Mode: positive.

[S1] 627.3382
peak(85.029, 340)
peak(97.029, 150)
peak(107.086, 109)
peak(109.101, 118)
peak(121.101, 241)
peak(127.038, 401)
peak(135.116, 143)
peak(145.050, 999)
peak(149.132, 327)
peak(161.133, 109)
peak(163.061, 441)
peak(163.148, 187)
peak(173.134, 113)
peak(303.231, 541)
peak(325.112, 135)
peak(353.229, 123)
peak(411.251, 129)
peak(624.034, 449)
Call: Likely formula C32H50O12 ([M+H]+, ion C32H51O12+). tR 332 s.
Chance of each structure for C32H50O12 [M+H]+: 0.09 C=C1CC23CCC4C(C)(C(=O)OC5OC(COC6OC(CO)C(O)C(O)C6O)C(O)C(O)C5O)CCCC4(C)C2CCC1C3 (in silico); 0.04 CC(C)c1cc2c(cc1OC1OC(CO)C(O)C(O)C1OC1OC(CO)C(O)C(O)C1O)C1(C)CCC(O)C(C)(C)C1CC2; 0.87 something else
Peak formulas, by exact mass: m/z 85.029 C4H5O2+; m/z 97.029 C5H5O2+; m/z 107.086 C8H11+; m/z 109.101 C8H13+; m/z 121.101 C9H13+; m/z 127.038 C6H7O3+; m/z 135.116 C10H15+; m/z 145.050 C6H9O4+; m/z 149.132 C11H17+; m/z 161.133 C12H17+; m/z 163.061 C6H11O5+; m/z 163.148 C12H19+; m/z 303.231 C20H31O2+; m/z 325.112 C12H21O10+

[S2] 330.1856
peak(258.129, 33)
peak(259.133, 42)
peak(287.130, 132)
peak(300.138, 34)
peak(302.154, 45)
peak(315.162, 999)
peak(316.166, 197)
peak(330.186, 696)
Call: Likely formula C23H23NO ([M+H]+, ion C23H24NO+). tR 337 s.
Peak formulas, by exact mass: m/z 287.130 C20H17NO+•; m/z 302.154 C21H20NO+; m/z 315.162 C22H21NO+•; m/z 330.186 precursor

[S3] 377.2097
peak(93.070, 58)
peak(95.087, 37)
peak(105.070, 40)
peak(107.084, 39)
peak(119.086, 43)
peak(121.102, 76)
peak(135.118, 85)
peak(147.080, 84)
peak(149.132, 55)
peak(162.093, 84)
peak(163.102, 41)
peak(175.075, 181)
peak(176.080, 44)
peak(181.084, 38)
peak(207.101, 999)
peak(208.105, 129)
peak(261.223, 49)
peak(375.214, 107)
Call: By mass alone: 149.132 C11H17+, 121.102 C9H13+, 93.070 C7H9+. tR 337 s.

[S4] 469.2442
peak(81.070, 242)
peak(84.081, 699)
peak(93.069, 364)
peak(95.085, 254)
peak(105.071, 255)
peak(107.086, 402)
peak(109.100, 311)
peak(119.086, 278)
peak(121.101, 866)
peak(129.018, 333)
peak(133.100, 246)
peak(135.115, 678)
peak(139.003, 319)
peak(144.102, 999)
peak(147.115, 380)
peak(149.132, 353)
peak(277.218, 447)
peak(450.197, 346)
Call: By mass alone: 149.132 C11H17+, 144.102 C7H14NO2+, 129.018 C5H5O4+, 121.101 C9H13+, 95.085 C7H11+, 84.081 C5H10N+, 81.070 C6H9+. Possible markers: 84.081 (lysine or pipecolate immonium). tR 343 s.

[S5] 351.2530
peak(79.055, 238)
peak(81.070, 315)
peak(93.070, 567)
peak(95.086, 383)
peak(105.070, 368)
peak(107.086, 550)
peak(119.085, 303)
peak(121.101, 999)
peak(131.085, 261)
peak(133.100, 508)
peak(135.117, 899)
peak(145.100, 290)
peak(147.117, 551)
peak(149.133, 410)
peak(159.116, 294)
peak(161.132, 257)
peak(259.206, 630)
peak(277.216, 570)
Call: Likely formula C21H34O4 ([M+H]+, ion C21H35O4+). tR 347 s.
Peak formulas, by exact mass: m/z 79.055 C6H7+; m/z 81.070 C6H9+; m/z 93.070 C7H9+; m/z 95.086 C7H11+; m/z 105.070 C8H9+; m/z 107.086 C8H11+; m/z 119.085 C9H11+; m/z 121.101 C9H13+; m/z 131.085 C10H11+; m/z 135.117 C10H15+; m/z 147.117 C11H15+; m/z 149.133 C11H17+; m/z 159.116 C12H15+; m/z 161.132 C12H17+; m/z 259.206 C18H27O+; m/z 277.216 C18H29O2+

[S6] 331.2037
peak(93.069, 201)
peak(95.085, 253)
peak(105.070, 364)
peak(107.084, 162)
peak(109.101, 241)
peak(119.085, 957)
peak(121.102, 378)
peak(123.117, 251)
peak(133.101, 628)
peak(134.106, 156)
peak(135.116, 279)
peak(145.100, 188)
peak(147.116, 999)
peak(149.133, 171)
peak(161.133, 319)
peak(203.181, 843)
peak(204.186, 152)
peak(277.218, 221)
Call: Tentative composition C19H32KO2+. tR 348 s.
Peak formulas, by exact mass: m/z 93.069 C7H9+; m/z 95.085 C7H11+; m/z 105.070 C8H9+; m/z 109.101 C8H13+; m/z 119.085 C9H11+; m/z 121.102 C9H13+; m/z 123.117 C9H15+; m/z 133.101 C10H13+; m/z 147.116 C11H15+; m/z 149.133 C11H17+; m/z 161.133 C12H17+

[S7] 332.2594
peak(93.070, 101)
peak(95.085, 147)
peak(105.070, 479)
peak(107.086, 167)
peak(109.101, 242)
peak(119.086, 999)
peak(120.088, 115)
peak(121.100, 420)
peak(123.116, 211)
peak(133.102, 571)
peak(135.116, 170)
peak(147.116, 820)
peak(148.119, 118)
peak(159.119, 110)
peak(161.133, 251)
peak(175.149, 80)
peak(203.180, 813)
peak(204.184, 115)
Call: Tentative composition C21H34NO2+. tR 350 s.
Peak formulas, by exact mass: m/z 93.070 C7H9+; m/z 95.085 C7H11+; m/z 105.070 C8H9+; m/z 107.086 C8H11+; m/z 109.101 C8H13+; m/z 119.086 C9H11+; m/z 121.100 C9H13+; m/z 133.102 C10H13+; m/z 147.116 C11H15+; m/z 161.133 C12H17+; m/z 175.149 C13H19+; m/z 203.180 C15H23+

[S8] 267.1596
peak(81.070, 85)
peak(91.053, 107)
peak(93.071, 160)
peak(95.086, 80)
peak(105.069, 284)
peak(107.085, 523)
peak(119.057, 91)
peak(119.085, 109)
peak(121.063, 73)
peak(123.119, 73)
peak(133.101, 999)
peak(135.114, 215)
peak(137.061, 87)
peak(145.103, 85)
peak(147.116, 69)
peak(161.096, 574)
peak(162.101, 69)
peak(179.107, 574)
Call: Likely formula C15H22O4 ([M+H]+, ion C15H23O4+). tR 359 s.
Chance of each structure for C15H22O4 [M+H]+: 0.06 CC(C)C(=O)OCC1OC(=O)C2C3CCCC3C12C; 0.04 CCCC(=O)OC1CC(C)(C)C2=CC(=O)OC2(C)C1 (in silico); 0.90 something else
Peak formulas, by exact mass: m/z 81.070 C6H9+; m/z 93.071 C7H9+; m/z 95.086 C7H11+; m/z 105.069 C8H9+; m/z 107.085 C8H11+; m/z 119.085 C9H11+; m/z 133.101 C10H13+; m/z 147.116 C11H15+; m/z 161.096 C11H13O+; m/z 179.107 C11H15O2+

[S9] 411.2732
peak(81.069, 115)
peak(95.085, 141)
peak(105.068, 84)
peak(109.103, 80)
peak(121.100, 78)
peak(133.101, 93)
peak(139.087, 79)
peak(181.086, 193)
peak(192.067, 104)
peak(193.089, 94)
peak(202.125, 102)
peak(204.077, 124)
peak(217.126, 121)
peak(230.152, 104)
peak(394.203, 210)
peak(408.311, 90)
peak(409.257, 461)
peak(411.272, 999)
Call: By mass alone: 139.087 C7H11N2O+, 133.101 C10H13+, 95.085 C7H11+. tR 360 s.

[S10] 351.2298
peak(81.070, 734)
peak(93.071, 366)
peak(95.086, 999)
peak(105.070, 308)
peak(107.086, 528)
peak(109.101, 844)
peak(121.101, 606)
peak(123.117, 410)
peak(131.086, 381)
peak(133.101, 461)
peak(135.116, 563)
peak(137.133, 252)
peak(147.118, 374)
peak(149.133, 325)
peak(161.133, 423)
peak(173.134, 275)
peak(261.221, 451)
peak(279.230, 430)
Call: By mass alone: 149.133 C11H17+, 133.101 C10H13+, 131.086 C10H11+, 123.117 C9H15+, 121.101 C9H13+, 109.101 C8H13+, 107.086 C8H11+, 105.070 C8H9+, 95.086 C7H11+, 81.070 C6H9+. tR 364 s.

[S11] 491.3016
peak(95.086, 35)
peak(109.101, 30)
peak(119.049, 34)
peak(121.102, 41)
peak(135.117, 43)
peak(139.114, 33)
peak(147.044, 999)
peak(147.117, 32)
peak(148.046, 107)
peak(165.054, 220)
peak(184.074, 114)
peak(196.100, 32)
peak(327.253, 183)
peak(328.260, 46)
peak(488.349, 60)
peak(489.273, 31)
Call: Likely formula C28H42O7 ([M+H]+, ion C28H43O7+). tR 369 s.
Peak formulas, by exact mass: m/z 121.102 C9H13+; m/z 135.117 C10H15+; m/z 147.044 C9H7O2+; m/z 165.054 C9H9O3+; m/z 184.074 C9H12O4+•; m/z 327.253 C19H35O4+

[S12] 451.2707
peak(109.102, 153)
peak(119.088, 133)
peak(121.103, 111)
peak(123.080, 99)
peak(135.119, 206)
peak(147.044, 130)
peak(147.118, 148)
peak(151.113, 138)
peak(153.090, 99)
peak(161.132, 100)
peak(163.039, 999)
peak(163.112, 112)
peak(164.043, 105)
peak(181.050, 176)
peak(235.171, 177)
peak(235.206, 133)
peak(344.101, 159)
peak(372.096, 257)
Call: Tentative composition C25H39O7+. This scan alone may not settle the call. tR 369 s.
Peak formulas, by exact mass: m/z 123.080 C8H11O+; m/z 147.044 C9H7O2+; m/z 151.113 C10H15O+; m/z 153.090 C9H13O2+; m/z 161.132 C12H17+; m/z 163.039 C9H7O3+; m/z 163.112 C11H15O+; m/z 181.050 C9H9O4+; m/z 235.206 C16H27O+

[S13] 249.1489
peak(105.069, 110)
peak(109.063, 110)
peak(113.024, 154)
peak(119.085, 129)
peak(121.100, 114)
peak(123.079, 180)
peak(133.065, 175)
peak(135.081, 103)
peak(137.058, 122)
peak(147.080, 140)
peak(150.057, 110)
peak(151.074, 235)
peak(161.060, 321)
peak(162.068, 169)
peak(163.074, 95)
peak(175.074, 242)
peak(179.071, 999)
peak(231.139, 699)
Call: Likely formula C15H20O3 ([M+H]+, ion C15H21O3+). tR 375 s.
Peak formulas, by exact mass: m/z 105.069 C8H9+; m/z 113.024 C5H5O3+; m/z 119.085 C9H11+; m/z 133.065 C9H9O+; m/z 135.081 C9H11O+; m/z 147.080 C10H11O+; m/z 161.060 C10H9O2+; m/z 162.068 C10H10O2+•; m/z 179.071 C10H11O3+; m/z 231.139 C15H19O2+

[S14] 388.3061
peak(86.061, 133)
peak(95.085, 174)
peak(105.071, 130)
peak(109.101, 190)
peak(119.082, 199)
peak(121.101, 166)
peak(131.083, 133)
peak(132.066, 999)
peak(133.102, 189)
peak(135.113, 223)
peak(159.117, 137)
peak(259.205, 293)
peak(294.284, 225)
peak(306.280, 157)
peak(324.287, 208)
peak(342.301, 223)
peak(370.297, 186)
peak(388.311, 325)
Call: Tentative composition C21H42NO5+. tR 382 s.
Peak formulas, by exact mass: m/z 95.085 C7H11+; m/z 105.071 C8H9+; m/z 109.101 C8H13+; m/z 121.101 C9H13+; m/z 132.066 C5H10NO3+; m/z 159.117 C12H15+; m/z 259.205 C18H27O+; m/z 306.280 C20H36NO+; m/z 342.301 C20H40NO3+

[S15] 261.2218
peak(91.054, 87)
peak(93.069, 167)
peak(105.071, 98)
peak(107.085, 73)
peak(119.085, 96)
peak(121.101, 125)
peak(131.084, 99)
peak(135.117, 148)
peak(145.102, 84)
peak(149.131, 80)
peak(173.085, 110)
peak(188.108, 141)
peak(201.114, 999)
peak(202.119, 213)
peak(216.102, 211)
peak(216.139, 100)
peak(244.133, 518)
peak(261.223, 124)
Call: Tentative composition C18H29O+. Some main peaks are unassigned, so the spectrum may be mixed. tR 387 s.

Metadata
Source given for the study: food metagenome
Acquired on: maXis
Material: paprika_ground
Method: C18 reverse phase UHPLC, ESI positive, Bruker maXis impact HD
Food category: food_source_plant
Setting: solid material, frozen
Extract: ethanol-water (19:1)
Data set: GFOP - Food - Beverage - Data set 1
